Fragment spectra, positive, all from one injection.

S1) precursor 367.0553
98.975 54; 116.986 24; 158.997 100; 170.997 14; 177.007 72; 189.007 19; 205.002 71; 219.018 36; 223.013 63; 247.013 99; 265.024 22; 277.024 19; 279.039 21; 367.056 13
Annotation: Likely metal adduct ion. Eluted at 22 s.

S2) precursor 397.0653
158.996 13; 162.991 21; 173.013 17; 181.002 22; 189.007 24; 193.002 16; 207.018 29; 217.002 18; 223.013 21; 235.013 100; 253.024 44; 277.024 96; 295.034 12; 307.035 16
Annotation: Mass differences fit C6H10O5 to 235.013, C6H12O6 to 217.002. No confident formula. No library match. Eluted at 23 s.

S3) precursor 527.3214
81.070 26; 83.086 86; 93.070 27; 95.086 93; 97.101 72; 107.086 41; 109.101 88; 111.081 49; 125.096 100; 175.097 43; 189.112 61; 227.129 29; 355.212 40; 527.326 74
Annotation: Candidate ion formulas, none certain: C28H47O9+ (score 0.74, explains 97%). Assuming C28H47O9+: fragment formulas: 355.212 C19H31O6+, 227.129 C12H19O4+, 189.112 C9H17O4+, 175.097 C8H15O4+, 111.081 C7H11O+, 109.101 C8H13+, 107.086 C8H11+, 97.101 C7H13+, 95.086 C7H11+, 93.070 C7H9+, 83.086 C6H11+, 81.070 C6H9+. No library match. Eluted at 318 s.

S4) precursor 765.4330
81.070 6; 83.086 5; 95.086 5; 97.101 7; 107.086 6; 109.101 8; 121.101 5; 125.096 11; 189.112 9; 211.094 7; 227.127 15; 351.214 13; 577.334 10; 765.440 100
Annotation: Low-mass fragments fit 109.101 C8H13+, 107.086 C8H11+, 97.101 C7H13+, 95.086 C7H11+, 83.086 C6H11+, 81.070 C6H9+. No confident formula. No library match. Eluted at 352 s.

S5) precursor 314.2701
77.030 27; 81.070 100 C6H9+; 83.050 29 C5H7O+; 83.086 56 C6H11+; 91.054 29 C7H7+; 93.070 80 C7H9+; 95.086 89 C7H11+; 105.070 28 C8H9+; 107.086 63 C8H11+; 109.102 41 C8H13+; 115.026 29; 135.117 34 C10H15+ (loss of C8H21NO3); 279.234 35
Annotation: A weak lead: FA 18:2;O, C18H32O3, [M+NH4]+. Eluted at 353 s.

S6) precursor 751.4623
81.070 4 C6H9+; 83.086 4 C6H11+; 97.101 6 C7H13+; 107.086 5 C8H11+; 109.101 6 C8H13+; 125.096 7; 189.113 4 C9H17O4+; 195.100 6 C9H16NaO3+; 227.128 7 C12H19O4+; 353.230 13 C18H34NaO5+; 421.219 7 C21H34NaO7+; 563.358 14; 579.352 7; 751.461 100 C39H68NaO12+ (precursor)
Annotation: Likely formula C39H68O12 ([M+Na]+, ion C39H68NaO12+). This ion alone may not settle the call. Eluted at 355 s.

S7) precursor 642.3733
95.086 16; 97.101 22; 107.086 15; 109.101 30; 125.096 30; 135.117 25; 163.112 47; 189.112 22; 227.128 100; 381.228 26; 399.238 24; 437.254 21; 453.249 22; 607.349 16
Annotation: Low-mass fragments fit 163.112 C11H15O+, 135.117 C10H15+, 109.101 C8H13+, 107.086 C8H11+, 97.101 C7H13+, 95.086 C7H11+. No confident formula. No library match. Eluted at 356 s.

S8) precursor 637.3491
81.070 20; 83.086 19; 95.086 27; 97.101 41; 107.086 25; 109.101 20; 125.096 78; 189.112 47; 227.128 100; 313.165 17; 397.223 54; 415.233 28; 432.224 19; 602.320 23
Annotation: Low-mass fragments fit 109.101 C8H13+, 107.086 C8H11+, 97.101 C7H13+, 95.086 C7H11+, 83.086 C6H11+, 81.070 C6H9+. Candidate ion formulas, none certain: C36H49N2O8+ (score 0.13, explains 91%). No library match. Eluted at 360 s.

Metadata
Study organism: Homo sapiens
Mass spectrometer: Q Exactive
Preparation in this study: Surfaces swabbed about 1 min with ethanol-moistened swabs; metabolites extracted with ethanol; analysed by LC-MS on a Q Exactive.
Material: surface swab
Setting: house
Extract: ethanol
Project: Homechem LCMS data
